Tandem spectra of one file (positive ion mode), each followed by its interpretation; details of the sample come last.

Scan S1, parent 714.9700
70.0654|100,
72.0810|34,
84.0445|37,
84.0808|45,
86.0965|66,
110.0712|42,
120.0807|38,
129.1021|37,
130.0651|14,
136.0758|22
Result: Low-mass fragments fit 136.0758 C8H10NO+, 130.0651 C9H8N+, 129.1021 C6H13N2O+, 120.0807 C8H10N+, 110.0712 C5H8N3+, 86.0965 C5H12N+, 84.0808 C5H10N+, 84.0445 C4H6NO+, 72.0810 C4H10N+, 70.0654 C4H8N+. Possible markers: 136.0758 (tyrosine immonium), 120.0807 (phenylalanine immonium), 110.0712 (histidine immonium). Eluted at 4.8 min.

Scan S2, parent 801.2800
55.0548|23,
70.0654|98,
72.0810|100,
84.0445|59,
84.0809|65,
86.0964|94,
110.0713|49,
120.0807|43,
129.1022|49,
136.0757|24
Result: Low-mass fragments fit 136.0757 C8H10NO+, 129.1022 C6H13N2O+, 120.0807 C8H10N+, 110.0713 C5H8N3+, 86.0964 C5H12N+, 84.0809 C5H10N+, 84.0445 C4H6NO+, 72.0810 C4H10N+, 70.0654 C4H8N+, 55.0548 C4H7+. Possible markers: 136.0757 (tyrosine immonium), 120.0807 (phenylalanine immonium), 110.0713 (histidine immonium). Eluted at 4.5 min.

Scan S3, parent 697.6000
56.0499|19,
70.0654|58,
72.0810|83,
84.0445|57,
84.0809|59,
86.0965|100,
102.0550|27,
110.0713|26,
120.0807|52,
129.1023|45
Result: Low-mass fragments fit 129.1023 C6H13N2O+, 120.0807 C8H10N+, 110.0713 C5H8N3+, 102.0550 C4H8NO2+, 86.0965 C5H12N+, 84.0809 C5H10N+, 84.0445 C4H6NO+, 72.0810 C4H10N+, 70.0654 C4H8N+, 56.0499 C3H6N+. Possible markers: 120.0807 (phenylalanine immonium), 110.0713 (histidine immonium), 86.0965 (leucine or isoleucine immonium). Eluted at 4.5 min.

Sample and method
Organism: Mus musculus
Mass spectrometer: Q Exactive
This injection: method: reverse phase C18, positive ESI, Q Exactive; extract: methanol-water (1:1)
Title: ABX 3D Mouse Plates 1-16
